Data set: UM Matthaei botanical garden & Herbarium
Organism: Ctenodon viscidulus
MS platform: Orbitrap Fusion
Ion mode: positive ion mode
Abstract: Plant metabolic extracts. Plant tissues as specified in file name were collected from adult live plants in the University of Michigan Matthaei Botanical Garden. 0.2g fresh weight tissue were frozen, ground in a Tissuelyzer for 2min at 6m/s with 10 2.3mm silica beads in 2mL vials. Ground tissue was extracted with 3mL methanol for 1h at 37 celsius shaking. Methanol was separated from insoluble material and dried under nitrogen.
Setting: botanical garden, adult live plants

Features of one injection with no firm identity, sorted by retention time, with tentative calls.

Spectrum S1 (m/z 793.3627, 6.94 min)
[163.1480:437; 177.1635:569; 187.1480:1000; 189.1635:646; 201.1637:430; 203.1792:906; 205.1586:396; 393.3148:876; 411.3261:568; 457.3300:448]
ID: Low-mass fragments fit 163.1480 C12H19+. No formula scored well. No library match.

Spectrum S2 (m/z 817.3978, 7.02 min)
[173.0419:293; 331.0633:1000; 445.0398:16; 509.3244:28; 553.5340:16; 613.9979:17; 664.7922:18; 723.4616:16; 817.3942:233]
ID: Tentative composition C41H62NaO15+.
Assigned peaks: 173.0419 C5H10NaO5+ | 331.0633 C11H16NaO10+ | 817.3942 C41H62NaO15+ (precursor)

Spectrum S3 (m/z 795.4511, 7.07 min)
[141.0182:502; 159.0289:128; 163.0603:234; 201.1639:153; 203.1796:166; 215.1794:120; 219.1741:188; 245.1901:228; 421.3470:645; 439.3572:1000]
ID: Ion C42H67O14+, likely [M+H]+ of C42H66O14; structure open.
Chance of each structure for C42H66O14 [M+H]+: CC1(C)CC(=O)C2(C)CCC3(C)C(=CCC4C5(C)CCC(OC6OC(C(=O)O)C(O)C(O)C6OC6OC(CO)C(O)C(O)C6O)C(C)(CO)C5CCC43C)C2C1, p=11% | something else, p=89%
Assigned peaks: 141.0182 C6H5O4+ | 159.0289 C6H7O5+ | 163.0603 C6H11O5+ | 201.1639 C15H21+ | 203.1796 C15H23+ | 215.1794 C16H23+ | 219.1741 C15H23O+ | 245.1901 C17H25O+ | 421.3470 C30H45O+ | 439.3572 C30H47O2+

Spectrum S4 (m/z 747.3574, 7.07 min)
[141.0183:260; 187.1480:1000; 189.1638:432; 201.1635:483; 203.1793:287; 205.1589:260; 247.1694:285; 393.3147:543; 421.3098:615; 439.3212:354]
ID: Candidate ion formulas, none certain: C39H55O14+ 0.68; C37H56NaO14+ 0.08. Top candidate: [M+H]+ of C39H54O14. Assuming C39H55O14+: fragment formulas: 439.3212 C29H43O3+, 421.3098 C29H41O2+, 393.3147 C28H41O+, 247.1694 C16H23O2+, 205.1589 C14H21O+, 203.1793 C15H23+, 201.1635 C15H21+, 189.1638 C14H21+, 187.1480 C14H19+, 141.0183 C6H5O4+. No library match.

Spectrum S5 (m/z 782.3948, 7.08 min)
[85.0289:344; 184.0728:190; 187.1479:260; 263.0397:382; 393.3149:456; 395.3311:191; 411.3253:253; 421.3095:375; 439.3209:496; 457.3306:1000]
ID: Ion C39H60NO15+, likely [M+NH4]+ of C39H56O15; structure open. A better scan would help confirm this.
Assigned peaks: 85.0289 C4H5O2+ | 184.0728 C9H12O4+• | 187.1479 C14H19+ | 263.0397 C9H11O9+ | 393.3149 C28H41O+ | 395.3311 C28H43O+ | 411.3253 C28H43O2+ | 421.3095 C29H41O2+ | 439.3209 C29H43O3+ | 457.3306 C29H45O4+

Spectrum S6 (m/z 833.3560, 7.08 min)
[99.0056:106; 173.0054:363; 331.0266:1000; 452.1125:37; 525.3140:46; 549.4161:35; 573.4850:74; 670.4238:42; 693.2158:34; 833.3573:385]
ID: Ion C40H58NaO17+, likely [M+Na]+ of C40H58O17; structure open. This ion alone may not settle the call.
Assigned peaks: 99.0056 C2H4NaO3+ | 173.0054 C4H6NaO6+ | 331.0266 C10H12NaO11+ | 833.3573 C40H58NaO17+ (precursor)

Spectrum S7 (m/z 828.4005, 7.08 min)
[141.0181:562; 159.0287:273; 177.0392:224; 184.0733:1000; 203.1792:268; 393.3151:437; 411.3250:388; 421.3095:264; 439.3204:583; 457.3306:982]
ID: No formula scored well. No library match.

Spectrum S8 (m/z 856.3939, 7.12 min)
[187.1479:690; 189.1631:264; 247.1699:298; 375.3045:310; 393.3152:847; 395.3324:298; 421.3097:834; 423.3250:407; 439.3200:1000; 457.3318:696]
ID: Tentatively C=C1CCC2(C(=O)O)CCC3(C)C(=CCC4C5(C)CC(O)C(OC6OC(C(=O)O)C(O)C(OC7OC(C(=O)O)C(O)C(O)C7O)C6O)C(C)(C(=O)O)C5CCC43C)C2C1 or a related isomer (C41H58O18, [M+NH4]+).
Chance of each structure for C41H58O18 [M+NH4]+: C=C1CCC2(C(=O)O)CCC3(C)C(=CCC4C5(C)CC(O)C(OC6OC(C(=O)O)C(O)C(OC7OC(C(=O)O)C(O)C(O)C7O)C6O)C(C)(C(=O)O)C5CCC43C)C2C1, p=8% | CC1(C)CCC2(C(=O)O)CCC3(C)C(=CCC4C5(C)CC(O)C(OC6OC(C(=O)O)C7OC(O)(C(=O)O)C(OCC(=O)O)OC7C6O)C(C)(C(=O)O)C5CCC43C)C2C1 (in silico), p=4% | something else, p=88%
Assigned peaks: 187.1479 C14H19+ | 189.1631 C14H21+ | 247.1699 C16H23O2+ | 375.3045 C28H39+ | 393.3152 C28H41O+ | 395.3324 C28H43O+ | 421.3097 C29H41O2+ | 423.3250 C29H43O2+ | 439.3200 C29H43O3+ | 457.3318 C29H45O4+

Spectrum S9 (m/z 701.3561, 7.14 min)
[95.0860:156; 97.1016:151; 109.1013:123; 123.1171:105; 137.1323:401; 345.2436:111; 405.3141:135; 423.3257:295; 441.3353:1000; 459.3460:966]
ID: Tentative composition C35H57O12S+.
Assigned peaks: 95.0860 C7H11+ | 97.1016 C7H13+ | 109.1013 C8H13+ | 123.1171 C9H15+ | 137.1323 C10H17+ | 345.2436 C22H33O3+ | 405.3141 C29H41O+ | 423.3257 C29H43O2+ | 441.3353 C29H45O3+ | 459.3460 C29H47O4+

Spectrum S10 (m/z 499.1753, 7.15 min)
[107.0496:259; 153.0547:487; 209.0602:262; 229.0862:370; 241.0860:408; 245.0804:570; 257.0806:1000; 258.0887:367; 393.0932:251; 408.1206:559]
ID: Tentative composition C30H27O7+.
Assigned peaks: 107.0496 C7H7O+ | 153.0547 C8H9O3+ | 209.0602 C14H9O2+ | 229.0862 C14H13O3+ | 241.0860 C15H13O3+ | 245.0804 C14H13O4+ | 257.0806 C15H13O4+ | 258.0887 C15H14O4+• | 408.1206 C23H20O7+•

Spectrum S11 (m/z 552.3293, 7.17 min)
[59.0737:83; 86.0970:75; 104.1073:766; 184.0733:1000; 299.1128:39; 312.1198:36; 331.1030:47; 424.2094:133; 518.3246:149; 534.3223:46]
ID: A weak lead: LPC 18:2;O2, C26H50NO9P, [M+H]+.
Assigned peaks: 86.0970 C5H12N+ | 104.1073 C5H14NO+ | 184.0733 C5H15NO4P+ | 424.2094 C18H35NO8P+ | 534.3223 C26H49NO8P+

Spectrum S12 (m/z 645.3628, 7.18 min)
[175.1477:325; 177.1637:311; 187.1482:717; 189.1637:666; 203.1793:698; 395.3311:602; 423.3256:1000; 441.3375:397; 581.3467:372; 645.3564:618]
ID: Precursor loses CH2O2 + H2O to 581.3467. Candidate ion formulas, none certain: C36H53O10+ 0.82. Top candidate: [M+H]+ of C36H52O10. Assuming C36H53O10+: main product ions: 581.3467 C35H49O7+, 441.3375 C29H45O3+, 423.3256 C29H43O2+, 395.3311 C28H43O+, 203.1793 C15H23+, 189.1637 C14H21+, 187.1482 C14H19+, 177.1637 C13H21+, 175.1477 C13H19+. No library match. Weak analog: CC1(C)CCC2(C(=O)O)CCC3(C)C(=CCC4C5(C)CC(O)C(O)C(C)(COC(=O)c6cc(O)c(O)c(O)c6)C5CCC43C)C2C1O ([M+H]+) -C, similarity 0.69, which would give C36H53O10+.

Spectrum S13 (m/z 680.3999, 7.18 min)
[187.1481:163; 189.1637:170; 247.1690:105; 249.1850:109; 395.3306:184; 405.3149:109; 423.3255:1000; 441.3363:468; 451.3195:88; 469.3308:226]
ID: Tentatively CC1(C)CCC2(C(=O)O)CCC3(C)C(=CCC4C5(C)CCC(OC6OC(C(=O)O)C(O)C(O)C6O)C(C)(C(=O)O)C5CCC43C)C2C1 or a related isomer (C36H54O11, [M+NH4]+).
Assigned peaks: 187.1481 C14H19+ | 189.1637 C14H21+ | 247.1690 C16H23O2+ | 249.1850 C16H25O2+ | 395.3306 C28H43O+ | 405.3149 C29H41O+ | 423.3255 C29H43O2+ | 441.3363 C29H45O3+ | 451.3195 C30H43O3+ | 469.3308 C30H45O4+

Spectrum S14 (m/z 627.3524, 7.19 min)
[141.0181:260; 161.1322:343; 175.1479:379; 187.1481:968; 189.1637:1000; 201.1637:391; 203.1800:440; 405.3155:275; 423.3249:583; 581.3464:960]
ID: Tentatively CC1(C)CCC2(C(=O)O)CCC3(C)C(=CCC4C5(C)CC(O)C(OC6OC(C(=O)O)C(O)C(O)C6O)C(C)(C=O)C5CCC43C)C2C1 or a related isomer (C36H54O11, [M+H-2H2O]+).
Assigned peaks: 141.0181 C6H5O4+ | 161.1322 C12H17+ | 175.1479 C13H19+ | 187.1481 C14H19+ | 189.1637 C14H21+ | 201.1637 C15H21+ | 203.1800 C15H23+ | 405.3155 C29H41O+ | 423.3249 C29H43O2+ | 581.3464 C35H49O7+

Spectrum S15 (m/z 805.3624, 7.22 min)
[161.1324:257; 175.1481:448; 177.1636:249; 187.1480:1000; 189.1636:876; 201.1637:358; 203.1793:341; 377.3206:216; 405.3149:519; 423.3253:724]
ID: Low-mass fragments fit 161.1324 C12H17+. No formula scored well. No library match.

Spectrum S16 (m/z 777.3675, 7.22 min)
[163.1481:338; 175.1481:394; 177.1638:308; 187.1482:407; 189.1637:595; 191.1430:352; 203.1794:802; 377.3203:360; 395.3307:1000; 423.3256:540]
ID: Low-mass fragments fit 163.1481 C12H19+. No formula scored well. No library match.

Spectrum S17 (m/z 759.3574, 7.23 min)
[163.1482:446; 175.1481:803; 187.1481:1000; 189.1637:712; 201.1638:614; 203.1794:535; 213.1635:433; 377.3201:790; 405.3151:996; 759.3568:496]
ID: Candidate ion formulas, none certain: C40H55O14+ 0.67; C33H60O17P+ 0.23. Top candidate: [M+H]+ of C40H54O14. Assuming C40H55O14+: assigned ions: 405.3151 C29H41O+, 377.3201 C28H41+, 213.1635 C16H21+, 203.1794 C15H23+, 201.1638 C15H21+, 189.1637 C14H21+, 187.1481 C14H19+, 175.1481 C13H19+, 163.1482 C12H19+. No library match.

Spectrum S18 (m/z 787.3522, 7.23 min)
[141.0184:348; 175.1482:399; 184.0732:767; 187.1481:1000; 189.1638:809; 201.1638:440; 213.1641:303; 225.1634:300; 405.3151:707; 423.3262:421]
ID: No formula scored well. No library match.

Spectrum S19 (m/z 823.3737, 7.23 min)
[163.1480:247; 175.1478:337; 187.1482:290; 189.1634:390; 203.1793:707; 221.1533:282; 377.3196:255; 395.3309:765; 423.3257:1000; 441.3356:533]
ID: Tentative composition C41H59O17+. This ion alone may not settle the call.
Assigned peaks: 163.1480 C12H19+ | 175.1478 C13H19+ | 187.1482 C14H19+ | 189.1634 C14H21+ | 203.1793 C15H23+ | 221.1533 C14H21O2+ | 377.3196 C28H41+ | 395.3309 C28H43O+ | 423.3257 C29H43O2+ | 441.3356 C29H45O3+

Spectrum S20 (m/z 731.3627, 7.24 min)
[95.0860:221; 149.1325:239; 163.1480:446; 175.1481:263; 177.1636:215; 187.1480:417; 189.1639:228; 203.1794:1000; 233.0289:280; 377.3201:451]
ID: Candidate ion formulas, none certain: C39H55O13+ 0.76; C32H60O16P+ 0.14. Top candidate: [M+H]+ of C39H54O13. Assuming C39H55O13+: fragments: 377.3201 C28H41+, 233.0289 C8H9O8+, 203.1794 C15H23+, 189.1639 C14H21+, 187.1480 C14H19+, 177.1636 C13H21+, 175.1481 C13H19+, 163.1480 C12H19+, 149.1325 C11H17+, 95.0860 C7H11+. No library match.

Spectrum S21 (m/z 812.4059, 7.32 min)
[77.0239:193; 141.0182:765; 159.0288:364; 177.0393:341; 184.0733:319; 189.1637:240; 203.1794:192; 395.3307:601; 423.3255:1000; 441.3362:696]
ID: Low-mass fragments fit 77.0239 C2H5O3+. No formula scored well. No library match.

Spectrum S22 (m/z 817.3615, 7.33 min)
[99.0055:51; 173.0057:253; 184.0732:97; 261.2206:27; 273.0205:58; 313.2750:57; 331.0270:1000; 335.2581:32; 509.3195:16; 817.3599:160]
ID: Tentative composition C40H58NaO16+.
Assigned peaks: 99.0055 C2H4NaO3+ | 173.0057 C4H6NaO6+ | 313.2750 C19H37O3+ | 331.0270 C10H12NaO11+ | 817.3599 C40H58NaO16+ (precursor)

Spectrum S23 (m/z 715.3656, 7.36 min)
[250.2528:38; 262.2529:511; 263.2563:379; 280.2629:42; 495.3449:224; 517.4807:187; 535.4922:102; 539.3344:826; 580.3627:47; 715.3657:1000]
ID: Tentative composition C37H56NaO12+.

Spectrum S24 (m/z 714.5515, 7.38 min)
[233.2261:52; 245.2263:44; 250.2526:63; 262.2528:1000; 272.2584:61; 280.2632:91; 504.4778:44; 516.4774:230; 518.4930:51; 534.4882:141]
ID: A weak lead: HexCer 34:2;O3, C40H75NO9, [M+H]+.
Assigned peaks: 233.2261 C17H29+ | 245.2263 C18H29+ | 250.2526 C17H32N+ | 262.2528 C18H32N+ | 272.2584 C16H34NO2+ | 280.2632 C18H34NO+ | 504.4778 C33H62NO2+ | 516.4774 C34H62NO2+ | 518.4930 C34H64NO2+ | 534.4882 C34H64NO3+

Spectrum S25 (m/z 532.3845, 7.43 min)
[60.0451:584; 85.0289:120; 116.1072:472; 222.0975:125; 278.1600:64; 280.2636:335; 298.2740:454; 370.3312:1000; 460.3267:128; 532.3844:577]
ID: Tentative composition C28H54NO8+.
Assigned peaks: 60.0451 C2H6NO+ | 85.0289 C4H5O2+ | 116.1072 C6H14NO+ | 222.0975 C8H16NO6+ | 278.1600 C12H24NO6+ | 280.2636 C18H34NO+ | 298.2740 C18H36NO2+ | 370.3312 C22H44NO3+ | 460.3267 C24H46NO7+ | 532.3844 C28H54NO8+ (precursor)

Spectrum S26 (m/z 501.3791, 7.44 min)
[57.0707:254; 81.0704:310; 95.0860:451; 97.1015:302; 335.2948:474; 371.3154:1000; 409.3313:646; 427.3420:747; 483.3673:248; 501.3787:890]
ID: Precursor loses H2O to 483.3673. Candidate ion formulas, none certain: C28H53O7+ 0.89; C29H49N4O3+ 0.10. Top candidate: [M+H]+ of C28H52O7. Assuming C28H53O7+: fragment formulas: 483.3673 C28H51O6+, 427.3420 C25H47O5+, 409.3313 C25H45O4+, 371.3154 C22H43O4+, 335.2948 C22H39O2+, 97.1015 C7H13+, 95.0860 C7H11+, 81.0704 C6H9+, 57.0707 C4H9+. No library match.

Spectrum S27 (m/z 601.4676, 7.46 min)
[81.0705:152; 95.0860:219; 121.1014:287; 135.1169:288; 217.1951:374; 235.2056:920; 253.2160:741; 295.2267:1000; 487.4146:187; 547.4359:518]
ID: Precursor loses 3 H2O to 547.4359. Candidate ion formulas, none certain: C34H65O8+ 0.85. Top candidate: [M+H]+ of C34H64O8. Assuming C34H65O8+: main product ions: 547.4359 C34H59O5+, 487.4146 C32H55O3+, 295.2267 C18H31O3+, 253.2160 C16H29O2+, 235.2056 C16H27O+, 217.1951 C16H25+, 135.1169 C10H15+, 121.1014 C9H13+, 95.0860 C7H11+, 81.0705 C6H9+. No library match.

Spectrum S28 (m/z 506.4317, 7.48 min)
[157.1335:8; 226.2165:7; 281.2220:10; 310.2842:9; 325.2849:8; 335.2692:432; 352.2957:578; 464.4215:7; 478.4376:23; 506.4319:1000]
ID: Tentative composition C30H56N3O3+.
Assigned peaks: 335.2692 C20H35N2O2+ | 352.2957 C20H38N3O2+ | 506.4319 C30H56N3O3+ (precursor)

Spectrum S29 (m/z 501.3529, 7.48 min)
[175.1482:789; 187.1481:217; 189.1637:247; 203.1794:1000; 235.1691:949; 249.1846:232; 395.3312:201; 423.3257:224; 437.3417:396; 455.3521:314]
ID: No formula scored well. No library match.

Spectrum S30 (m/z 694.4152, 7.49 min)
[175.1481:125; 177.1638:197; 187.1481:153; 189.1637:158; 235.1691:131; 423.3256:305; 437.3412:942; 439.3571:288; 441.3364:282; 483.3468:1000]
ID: Tentatively COC(=O)C1(C)CCC2(C(=O)O)CCC3(C)C(=CCC4C5(C)CCC(OC6OC(C(=O)O)C(O)C(O)C6O)C(C)(C)C5CCC43C)C2C1 or a related isomer (C37H56O11, [M+NH4]+).
Assigned peaks: 175.1481 C13H19+ | 177.1638 C13H21+ | 187.1481 C14H19+ | 189.1637 C14H21+ | 235.1691 C15H23O2+ | 423.3256 C29H43O2+ | 437.3412 C30H45O2+ | 439.3571 C30H47O2+ | 441.3364 C29H45O3+ | 483.3468 C31H47O4+

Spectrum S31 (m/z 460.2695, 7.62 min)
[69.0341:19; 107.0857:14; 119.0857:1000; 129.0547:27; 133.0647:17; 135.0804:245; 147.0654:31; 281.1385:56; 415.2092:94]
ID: Ion formula C26H38NO6+; adduct and structure open. A better scan would help confirm this.
Assigned peaks: 119.0857 C9H11+ | 135.0804 C9H11O+ | 281.1385 C15H21O5+

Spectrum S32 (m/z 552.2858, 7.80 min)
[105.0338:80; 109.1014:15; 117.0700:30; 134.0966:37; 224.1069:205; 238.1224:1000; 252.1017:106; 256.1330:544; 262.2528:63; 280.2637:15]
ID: Ion C34H38N3O4+, likely [M+NH4]+ of C34H34N2O4; structure open.
Chance of each structure for C34H34N2O4 [M+NH4]+: O=C(NC(COC(=O)C(CCCc1ccccc1)NC(=O)c1ccccc1)Cc1ccccc1)c1ccccc1 (in silico), p=14% | something else, p=86%
Assigned peaks: 105.0338 C7H5O+ | 224.1069 C15H14NO+ | 238.1224 C16H16NO+ | 252.1017 C16H14NO2+ | 256.1330 C16H18NO2+

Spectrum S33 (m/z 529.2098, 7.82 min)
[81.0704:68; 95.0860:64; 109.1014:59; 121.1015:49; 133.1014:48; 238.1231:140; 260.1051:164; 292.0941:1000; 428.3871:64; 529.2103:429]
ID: [M+Na]+ of C32H30N2O4; best candidate, uncertain: Asperphenamate, O=C(NC(COC(=O)C(Cc1ccccc1)NC(=O)c1ccccc1)Cc1ccccc1)c1ccccc1.
Chance of each structure for C32H30N2O4 [M+Na]+: Asperphenamate, O=C(NC(COC(=O)C(Cc1ccccc1)NC(=O)c1ccccc1)Cc1ccccc1)c1ccccc1, p=62% | Aurantiamide benzoate, O=C(NC(Cc1ccccc1)C(=O)NC(COC(=O)c1ccccc1)Cc1ccccc1)c1ccccc1, p=4% | something else, p=34%
Assigned peaks: 81.0704 C6H9+ | 95.0860 C7H11+ | 109.1014 C8H13+ | 121.1015 C9H13+ | 133.1014 C10H13+ | 238.1231 C16H16NO+ | 260.1051 C16H15NNaO+ | 292.0941 C16H15NNaO3+ | 529.2103 C32H30N2NaO4+ (precursor)

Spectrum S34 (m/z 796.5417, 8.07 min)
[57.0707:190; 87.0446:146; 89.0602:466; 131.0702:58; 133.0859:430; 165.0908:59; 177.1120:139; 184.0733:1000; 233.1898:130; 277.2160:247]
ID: Low-mass fragments fit 89.0602 C4H9O2+, 87.0446 C4H7O2+, 57.0707 C4H9+. Often a marker: 89.0602 (polyethylene glycol unit); isomers are possible. No formula scored well. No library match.
